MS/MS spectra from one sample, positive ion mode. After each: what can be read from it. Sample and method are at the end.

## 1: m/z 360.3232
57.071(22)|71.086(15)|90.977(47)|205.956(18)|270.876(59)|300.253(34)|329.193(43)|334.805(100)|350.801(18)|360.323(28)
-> Ion formula C22H43NNaO+; adduct and structure open. Another ion of the same compound would help confirm this. Elutes at 44.8 min.

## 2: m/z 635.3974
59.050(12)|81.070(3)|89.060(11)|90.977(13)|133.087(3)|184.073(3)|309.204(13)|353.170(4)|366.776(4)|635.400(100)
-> Low-mass fragments fit 133.087 C6H13O3+, 89.060 C4H9O2+, 81.070 C6H9+, 59.050 C3H7O+. Often a marker: 133.087 (polyethylene glycol unit), 89.060 (polyethylene glycol unit); isomers are possible. Elutes at 44.7 min.

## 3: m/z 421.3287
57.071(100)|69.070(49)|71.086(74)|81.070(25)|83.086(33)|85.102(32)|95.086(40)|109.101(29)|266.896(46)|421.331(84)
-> Low-mass fragments fit 109.101 C8H13+, 95.086 C7H11+, 85.102 C6H13+, 83.086 C6H11+, 81.070 C6H9+, 71.086 C5H11+, 69.070 C5H9+. Elutes at 44.9 min.

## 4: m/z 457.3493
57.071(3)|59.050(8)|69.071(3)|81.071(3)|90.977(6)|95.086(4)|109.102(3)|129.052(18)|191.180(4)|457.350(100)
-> Low-mass fragments fit 109.102 C8H13+, 95.086 C7H11+, 81.071 C6H9+. Elutes at 45.4 min.

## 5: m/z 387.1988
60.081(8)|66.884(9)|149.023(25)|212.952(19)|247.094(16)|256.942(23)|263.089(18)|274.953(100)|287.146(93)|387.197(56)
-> Low-mass fragments fit 149.023 C8H5O3+. Often a marker: 149.023 (phthalate); isomers are possible. Elutes at 44.7 min.

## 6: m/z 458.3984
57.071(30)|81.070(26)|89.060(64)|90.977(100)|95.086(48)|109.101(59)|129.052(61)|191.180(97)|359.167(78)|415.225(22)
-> Low-mass fragments fit 109.101 C8H13+, 95.086 C7H11+, 89.060 C4H9O2+, 81.070 C6H9+, 57.071 C4H9+. Often a marker: 89.060 (polyethylene glycol unit); isomers are possible. Elutes at 45.2 min.

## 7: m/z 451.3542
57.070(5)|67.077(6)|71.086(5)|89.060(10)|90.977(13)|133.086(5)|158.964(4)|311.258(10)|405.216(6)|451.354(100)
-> Low-mass fragments fit 133.086 C6H13O3+, 89.060 C4H9O2+, 71.086 C5H11+, 57.070 C4H9+. Often a marker: 133.086 (polyethylene glycol unit), 89.060 (polyethylene glycol unit); isomers are possible. Elutes at 44.7 min.

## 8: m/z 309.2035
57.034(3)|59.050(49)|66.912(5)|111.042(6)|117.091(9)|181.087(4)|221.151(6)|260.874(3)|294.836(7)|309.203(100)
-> Tentatively 2,2,4-Trimethyl-1,3-pentadienol diisobutyrate, CC(C)C(=O)OCC(C)(C)C(OC(=O)C(C)C)C(C)C or a related isomer (C16H30O4, [M+Na]+). Elutes at 44.8 min.
Structure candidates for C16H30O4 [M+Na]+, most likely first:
- 2,2,4-Trimethyl-1,3-pentadienol diisobutyrate, CC(C)C(=O)OCC(C)(C)C(OC(=O)C(C)C)C(C)C (0.30)
- other (0.70)
Peaks:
- 309.203 = precursor
- 221.151 = C12H22NaO2+ loss of C4H8O2
- 117.091 = C6H13O2+
- 111.042 = C4H8NaO2+
- 59.050 = C3H7O+
- 57.034 = C3H5O+

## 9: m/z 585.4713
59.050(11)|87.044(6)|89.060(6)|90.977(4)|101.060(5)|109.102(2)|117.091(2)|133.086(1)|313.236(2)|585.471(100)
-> Low-mass fragments fit 133.086 C6H13O3+, 117.091 C6H13O2+, 109.102 C8H13+, 101.060 C5H9O2+, 89.060 C4H9O2+, 87.044 C4H7O2+. Often a marker: 89.060 (polyethylene glycol unit); isomers are possible. Elutes at 45.3 min.

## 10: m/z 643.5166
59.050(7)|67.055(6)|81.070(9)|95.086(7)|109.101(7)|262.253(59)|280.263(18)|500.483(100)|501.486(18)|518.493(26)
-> Tentatively CCCCCCCCCC=CCCC=CC(O)C(COP(=O)(O)CCN)NC(=O)CCCCCCCCCCCCCCC or a related isomer (C36H71N2O5P, [M+H]+). Likely class: Sphingolipids. Elutes at 44.9 min.
Structure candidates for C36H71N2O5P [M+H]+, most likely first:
- CCCCCCCCCC=CCCC=CC(O)C(COP(=O)(O)CCN)NC(=O)CCCCCCCCCCCCCCC (0.38)
- other (0.62)
Peaks:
- 518.493 = C34H64NO2+
- 500.483 = C34H62NO+
- 280.263 = C18H34NO+
- 109.101 = C8H13+
- 95.086 = C7H11+
- 81.070 = C6H9+
- 67.055 = C5H7+
- 59.050 = C3H7O+

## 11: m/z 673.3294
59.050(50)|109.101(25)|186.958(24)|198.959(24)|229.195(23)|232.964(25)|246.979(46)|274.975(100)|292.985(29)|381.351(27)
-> Low-mass fragments fit 109.101 C8H13+, 59.050 C3H7O+. Elutes at 45.2 min.

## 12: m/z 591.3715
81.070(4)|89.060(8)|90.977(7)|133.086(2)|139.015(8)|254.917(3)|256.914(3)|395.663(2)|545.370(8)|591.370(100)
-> Low-mass fragments fit 133.086 C6H13O3+, 89.060 C4H9O2+, 81.070 C6H9+. Often a marker: 133.086 (polyethylene glycol unit), 89.060 (polyethylene glycol unit); isomers are possible. Elutes at 44.5 min.

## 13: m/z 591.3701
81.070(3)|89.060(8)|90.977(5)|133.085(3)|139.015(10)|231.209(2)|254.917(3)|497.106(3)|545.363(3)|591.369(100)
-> Low-mass fragments fit 89.060 C4H9O2+, 81.070 C6H9+. Often a marker: 89.060 (polyethylene glycol unit); isomers are possible. Elutes at 45.3 min.

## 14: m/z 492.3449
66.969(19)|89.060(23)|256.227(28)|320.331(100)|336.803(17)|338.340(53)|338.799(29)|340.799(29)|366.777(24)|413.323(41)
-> Tentative composition C25H51NO6P+. A better scan would help confirm this. Elutes at 45.4 min.

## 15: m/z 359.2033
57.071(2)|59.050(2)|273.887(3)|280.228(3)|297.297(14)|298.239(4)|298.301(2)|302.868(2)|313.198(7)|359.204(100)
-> Neutral losses: CH2O2 to 313.198. Low-mass fragments fit 59.050 C3H7O+, 57.071 C4H9+. Elutes at 45.0 min.

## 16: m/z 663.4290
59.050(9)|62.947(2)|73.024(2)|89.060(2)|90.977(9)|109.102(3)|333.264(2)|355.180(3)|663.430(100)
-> Low-mass fragments fit 109.102 C8H13+, 89.060 C4H9O2+, 59.050 C3H7O+. Often a marker: 89.060 (polyethylene glycol unit); isomers are possible. Elutes at 44.7 min.

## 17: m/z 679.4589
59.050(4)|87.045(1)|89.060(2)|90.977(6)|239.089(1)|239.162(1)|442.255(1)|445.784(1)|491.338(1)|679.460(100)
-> Ion formula C33H68NaO12+; adduct and structure open. Another ion of the same compound would help confirm this. Elutes at 45.3 min.

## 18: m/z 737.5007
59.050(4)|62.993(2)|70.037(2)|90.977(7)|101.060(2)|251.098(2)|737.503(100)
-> Tentative composition C36H74NaO13+. Another ion of the same compound would help confirm this. Elutes at 45.2 min.

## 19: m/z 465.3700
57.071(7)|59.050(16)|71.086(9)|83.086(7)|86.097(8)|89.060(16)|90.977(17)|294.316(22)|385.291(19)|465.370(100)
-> Low-mass fragments fit 89.060 C4H9O2+, 86.097 C5H12N+, 83.086 C6H11+, 71.086 C5H11+, 59.050 C3H7O+. Often a marker: 89.060 (polyethylene glycol unit), 86.097 (leucine or isoleucine immonium); isomers are possible. Elutes at 44.9 min.

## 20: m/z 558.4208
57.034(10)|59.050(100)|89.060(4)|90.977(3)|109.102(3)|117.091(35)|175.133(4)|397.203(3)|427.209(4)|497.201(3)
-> Tentatively PPG (9), CC(O)COC(C)COC(C)COC(C)COC(C)COC(C)COC(C)COC(C)COC(C)CO (C27H56O10, [M+NH4]+). Likely class: Organooxygen compounds. Elutes at 44.9 min.
Structure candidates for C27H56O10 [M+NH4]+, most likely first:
- PPG (9), CC(O)COC(C)COC(C)COC(C)COC(C)COC(C)COC(C)COC(C)COC(C)CO (0.57)
- other (0.43)
Peaks:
- 175.133 = C9H19O3+
- 117.091 = C6H13O2+
- 59.050 = C3H7O+
- 57.034 = C3H5O+

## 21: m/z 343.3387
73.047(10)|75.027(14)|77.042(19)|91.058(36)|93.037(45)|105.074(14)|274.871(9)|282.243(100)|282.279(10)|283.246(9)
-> Unassigned. Elutes at 44.7 min.

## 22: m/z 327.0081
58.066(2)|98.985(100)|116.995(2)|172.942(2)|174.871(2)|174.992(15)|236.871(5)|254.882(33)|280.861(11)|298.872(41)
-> Tentative composition C9H19Cl3O4P+. Elutes at 45.2 min.

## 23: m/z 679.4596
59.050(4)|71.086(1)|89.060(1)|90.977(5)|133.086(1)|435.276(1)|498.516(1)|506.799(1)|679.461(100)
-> Tentative composition C33H68NaO12+. Another ion of the same compound would help confirm this. Elutes at 44.8 min.

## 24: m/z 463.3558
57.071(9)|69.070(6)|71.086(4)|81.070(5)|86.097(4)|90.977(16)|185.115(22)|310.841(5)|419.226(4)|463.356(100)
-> Low-mass fragments fit 86.097 C5H12N+, 81.070 C6H9+, 71.086 C5H11+, 69.070 C5H9+. Often a marker: 86.097 (leucine or isoleucine immonium); isomers are possible. Elutes at 45.1 min.

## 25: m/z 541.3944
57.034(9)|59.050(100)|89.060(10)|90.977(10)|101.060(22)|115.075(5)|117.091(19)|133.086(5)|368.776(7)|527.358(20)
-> Tentatively PPG (9), CC(O)COC(C)COC(C)COC(C)COC(C)COC(C)COC(C)COC(C)COC(C)CO (C27H56O10, [M+H]+). Likely class: Organooxygen compounds. Elutes at 45.2 min.
Structure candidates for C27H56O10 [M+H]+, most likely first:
- PPG (9), CC(O)COC(C)COC(C)COC(C)COC(C)COC(C)COC(C)COC(C)COC(C)CO (0.61)
- other (0.39)
Peaks:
- 133.086 = C6H13O3+
- 117.091 = C6H13O2+
- 115.075 = C6H11O2+
- 101.060 = C5H9O2+
- 89.060 = C4H9O2+
- 59.050 = C3H7O+
- 57.034 = C3H5O+

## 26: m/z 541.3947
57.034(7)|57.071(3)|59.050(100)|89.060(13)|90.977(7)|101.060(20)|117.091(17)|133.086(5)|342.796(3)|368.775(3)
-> Tentatively PPG (9), CC(O)COC(C)COC(C)COC(C)COC(C)COC(C)COC(C)COC(C)COC(C)CO (C27H56O10, [M+H]+). Likely class: Organooxygen compounds. Elutes at 44.6 min.
Structure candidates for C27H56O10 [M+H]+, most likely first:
- PPG (9), CC(O)COC(C)COC(C)COC(C)COC(C)COC(C)COC(C)COC(C)COC(C)CO (0.63)
- other (0.37)
Peaks:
- 133.086 = C6H13O3+
- 117.091 = C6H13O2+
- 101.060 = C5H9O2+
- 89.060 = C4H9O2+
- 59.050 = C3H7O+
- 57.034 = C3H5O+

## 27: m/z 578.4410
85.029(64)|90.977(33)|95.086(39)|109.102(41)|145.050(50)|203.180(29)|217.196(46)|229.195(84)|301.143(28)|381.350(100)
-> C34H60NO6+; most likely C34H56O6 as [M+NH4]+. No structure assigned. Likely class: Steroids and steroid derivatives. Elutes at 44.9 min.
Peaks:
- 229.195 = C17H25+
- 217.196 = C16H25+
- 203.180 = C15H23+
- 145.050 = C6H9O4+
- 109.102 = C8H13+
- 95.086 = C7H11+
- 85.029 = C4H5O2+

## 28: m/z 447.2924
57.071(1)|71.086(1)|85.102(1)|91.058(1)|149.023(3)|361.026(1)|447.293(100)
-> Ion formula C21H44NaO8+; adduct and structure open. Another ion of the same compound would help confirm this. Elutes at 44.9 min.

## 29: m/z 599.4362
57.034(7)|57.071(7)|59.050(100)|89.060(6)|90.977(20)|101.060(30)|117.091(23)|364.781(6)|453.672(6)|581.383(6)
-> Tentatively CC(O)COC(C)COC(C)COC(C)COC(C)COCC(C)OCC(C)OCC(C)OCC(C)OCC(C)O or a related isomer (C30H62O11, [M+H]+). Likely class: Organooxygen compounds. Elutes at 45.1 min.
Structure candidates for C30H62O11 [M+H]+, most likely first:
- PPG (10), CC(O)COC(C)COC(C)COC(C)COC(C)COC(C)COC(C)COC(C)COC(C)COC(C)CO (0.30)
- CC(O)COC(C)COC(C)COC(C)COC(C)COCC(C)OCC(C)OCC(C)OCC(C)OCC(C)O (0.13)
- other (0.57)
Peaks:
- 117.091 = C6H13O2+
- 101.060 = C5H9O2+
- 89.060 = C4H9O2+
- 59.050 = C3H7O+
- 57.071 = C4H9+
- 57.034 = C3H5O+

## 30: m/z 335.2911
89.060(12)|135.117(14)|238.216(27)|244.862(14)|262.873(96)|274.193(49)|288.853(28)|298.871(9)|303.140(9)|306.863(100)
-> Low-mass fragments fit 135.117 C10H15+, 89.060 C4H9O2+. Elutes at 45.4 min.

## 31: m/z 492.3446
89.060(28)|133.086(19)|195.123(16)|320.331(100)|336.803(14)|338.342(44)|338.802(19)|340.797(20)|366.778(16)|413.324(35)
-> Ion formula C25H51NO6P+; adduct and structure open. Elutes at 44.6 min.

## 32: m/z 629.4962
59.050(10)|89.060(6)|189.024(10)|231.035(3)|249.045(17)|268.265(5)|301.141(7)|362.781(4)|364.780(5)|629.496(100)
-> Low-mass fragments fit 89.060 C4H9O2+. Often a marker: 89.060 (polyethylene glycol unit); isomers are possible. Elutes at 44.8 min.

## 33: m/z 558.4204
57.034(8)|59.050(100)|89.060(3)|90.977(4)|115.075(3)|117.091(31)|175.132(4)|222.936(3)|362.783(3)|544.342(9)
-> Tentatively PPG (9), CC(O)COC(C)COC(C)COC(C)COC(C)COC(C)COC(C)COC(C)COC(C)CO (C27H56O10, [M+NH4]+). Likely class: Organooxygen compounds. Elutes at 45.3 min.
Structure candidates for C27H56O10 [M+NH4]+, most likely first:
- PPG (9), CC(O)COC(C)COC(C)COC(C)COC(C)COC(C)COC(C)COC(C)COC(C)CO (0.57)
- other (0.43)
Peaks:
- 117.091 = C6H13O2+
- 59.050 = C3H7O+
- 57.034 = C3H5O+

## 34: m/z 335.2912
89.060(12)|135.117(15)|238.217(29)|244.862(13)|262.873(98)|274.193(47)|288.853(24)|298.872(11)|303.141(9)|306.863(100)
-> Low-mass fragments fit 135.117 C10H15+, 89.060 C4H9O2+. Elutes at 44.8 min.

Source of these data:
Species: Bathymodiolus brooksi
Instrument: Q Exactive
Preparation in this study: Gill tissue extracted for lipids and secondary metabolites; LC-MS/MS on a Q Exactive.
Material: gill tissue
Study: Bathymodiolus comp
